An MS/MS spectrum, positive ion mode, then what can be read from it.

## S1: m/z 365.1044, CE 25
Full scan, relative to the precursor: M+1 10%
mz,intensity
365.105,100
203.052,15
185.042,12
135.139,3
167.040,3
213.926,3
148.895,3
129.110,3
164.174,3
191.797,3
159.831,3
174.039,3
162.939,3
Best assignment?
Ion C12H22NaO11+, likely [M+Na]+ of C12H22O11; structure open. Retention time: 1.1 min.

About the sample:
Organism: Hevea brasiliensis
Instrument: Thermo LTQ XL
Run details: method: positive mode, reversed phase C18; material: latex; strain: RRIM 600; sample source: Latex; species: H. brasiliensis RRIM 600; chromatography: Reversed phase; CERI L-column3 C18 Metal-Free column (100 x 2mm, 2µm)
Dataset: Comprehensive lipidomic analysis of six Hevea species and varieties related to latex biosynthesis
Repository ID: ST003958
